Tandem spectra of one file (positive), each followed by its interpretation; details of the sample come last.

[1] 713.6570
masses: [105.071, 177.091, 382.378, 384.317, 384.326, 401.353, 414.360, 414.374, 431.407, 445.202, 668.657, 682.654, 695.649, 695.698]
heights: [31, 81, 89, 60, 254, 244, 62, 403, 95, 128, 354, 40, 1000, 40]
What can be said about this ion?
Tentative composition C46H85N2O3+. Confidence 0.65. Retention time: 13.4 min.
Fragment ions: 695.649 C46H83N2O2+ (H2O lost) | 414.374 C28H48NO+ | 401.353 C26H45N2O+ | 384.326 C26H42NO+ | 177.091 C11H13O2+

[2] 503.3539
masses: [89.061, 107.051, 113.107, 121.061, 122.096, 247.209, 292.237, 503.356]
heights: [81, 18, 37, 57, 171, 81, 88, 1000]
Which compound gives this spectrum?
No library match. No formula scored well. By mass alone: 122.096 C8H12N+, 113.107 C6H13N2+, 89.061 C4H9O2+. Often a marker: 89.061 (polyethylene glycol unit); isomers are possible. Retention time: 13.5 min.

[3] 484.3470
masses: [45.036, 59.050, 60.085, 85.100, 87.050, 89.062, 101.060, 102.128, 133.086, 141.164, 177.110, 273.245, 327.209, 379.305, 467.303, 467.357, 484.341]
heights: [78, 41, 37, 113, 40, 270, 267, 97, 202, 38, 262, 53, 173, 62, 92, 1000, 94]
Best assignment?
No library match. No formula scored well. By mass alone: 102.128 C6H16N+, 85.100 C6H13+. Retention time: 13.5 min.

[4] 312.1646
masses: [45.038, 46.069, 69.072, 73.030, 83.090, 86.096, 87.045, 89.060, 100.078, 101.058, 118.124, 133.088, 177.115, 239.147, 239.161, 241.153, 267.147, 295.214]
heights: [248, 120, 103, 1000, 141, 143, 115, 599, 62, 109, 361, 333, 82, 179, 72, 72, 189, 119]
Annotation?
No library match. No formula scored well. By mass alone: 118.124 C6H16NO+, 89.060 C4H9O2+, 87.045 C4H7O2+, 86.096 C5H12N+. Often a marker: 89.060 (polyethylene glycol unit); isomers are possible. Retention time: 13.6 min.

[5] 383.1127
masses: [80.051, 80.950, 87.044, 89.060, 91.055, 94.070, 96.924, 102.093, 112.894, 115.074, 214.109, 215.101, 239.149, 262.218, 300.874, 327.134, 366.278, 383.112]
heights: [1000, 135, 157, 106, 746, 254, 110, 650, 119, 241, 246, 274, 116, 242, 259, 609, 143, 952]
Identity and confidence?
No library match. No formula scored well. By mass alone: 91.055 C7H7+, 89.060 C4H9O2+, 87.044 C4H7O2+, 80.051 C5H6N+. Often a marker: 91.055 (benzyl or tropylium); isomers are possible. Retention time: 14.1 min.

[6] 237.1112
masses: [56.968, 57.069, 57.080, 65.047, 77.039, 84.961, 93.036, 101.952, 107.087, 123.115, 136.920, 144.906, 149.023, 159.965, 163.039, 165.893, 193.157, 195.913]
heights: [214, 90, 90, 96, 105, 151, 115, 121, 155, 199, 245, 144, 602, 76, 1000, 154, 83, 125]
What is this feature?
Tentatively Butyl methyl phthalate, CCCCOC(=O)c1ccccc1C(=O)OC or a related isomer (C13H16O4, [M+H]+). Confidence 0.60. Retention time: 15.6 min.
Structure candidates for C13H16O4 [M+H]+, most likely first: Butyl methyl phthalate, CCCCOC(=O)c1ccccc1C(=O)OC: 60% | none of these: 40%
Fragment ions: 163.039 C9H7O3+ (C4H10O lost) | 149.023 C8H5O3+ (C5H12O lost) | 107.087 C8H11+ | 77.039 C6H5+ | 57.069 C4H9+

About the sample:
Instrument: TripleTOF 5600
Study design: Untargeted metabolomics of soil samples was used to study how soil metabolites change under different nitrogen deposition conditions.
Run type: pooled QC
Method: positive mode, TripleTOF 5600
Dataset: Nitrogen deposition soil samples
